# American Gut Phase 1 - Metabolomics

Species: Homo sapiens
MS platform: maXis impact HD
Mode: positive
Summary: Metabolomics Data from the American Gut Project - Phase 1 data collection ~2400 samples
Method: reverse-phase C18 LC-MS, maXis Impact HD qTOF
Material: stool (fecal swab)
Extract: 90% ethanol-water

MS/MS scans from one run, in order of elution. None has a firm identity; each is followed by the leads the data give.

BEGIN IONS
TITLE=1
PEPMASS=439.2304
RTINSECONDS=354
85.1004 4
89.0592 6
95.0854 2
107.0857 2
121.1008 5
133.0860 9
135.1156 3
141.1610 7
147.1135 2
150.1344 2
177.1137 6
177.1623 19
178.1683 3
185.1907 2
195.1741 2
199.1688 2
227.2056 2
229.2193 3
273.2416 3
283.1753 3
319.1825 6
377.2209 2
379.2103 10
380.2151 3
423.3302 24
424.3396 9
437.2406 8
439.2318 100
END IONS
Likely formula C21H36O8 ([M+Na]+, ion C21H36NaO8+).

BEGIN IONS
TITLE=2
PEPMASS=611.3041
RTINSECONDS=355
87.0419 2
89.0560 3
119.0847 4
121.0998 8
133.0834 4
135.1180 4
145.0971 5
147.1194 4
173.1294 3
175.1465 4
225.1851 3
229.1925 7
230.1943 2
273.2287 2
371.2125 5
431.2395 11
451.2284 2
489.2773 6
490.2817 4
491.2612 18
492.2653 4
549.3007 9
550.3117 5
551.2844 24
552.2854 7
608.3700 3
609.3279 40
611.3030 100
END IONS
Ion formula probably C29H48NaO12+. This scan alone may not settle the call.

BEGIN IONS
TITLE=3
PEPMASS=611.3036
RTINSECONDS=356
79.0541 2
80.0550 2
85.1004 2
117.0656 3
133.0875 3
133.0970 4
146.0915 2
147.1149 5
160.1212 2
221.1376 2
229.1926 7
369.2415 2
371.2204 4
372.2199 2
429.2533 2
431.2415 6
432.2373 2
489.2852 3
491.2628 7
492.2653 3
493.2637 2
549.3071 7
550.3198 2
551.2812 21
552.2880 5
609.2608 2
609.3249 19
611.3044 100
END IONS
Ion formula probably C29H48NaO12+. This scan alone may not settle the call.
Peak assignments: 611.3044 = C29H48NaO12+ (precursor); 552.2880 = C27H45NaO10+•; 551.2812 = C27H44NaO10+ (C2H4O2 lost); 489.2852 = C28H41O7+ (CH7NaO5 lost); 431.2415 = C23H36NaO6+ (C6H12O6 lost); 371.2204 = C21H32NaO4+; 369.2415 = C22H34NaO3+; 221.1376 = C10H21O5+; 85.1004 = C6H13+; 79.0541 = C6H7+
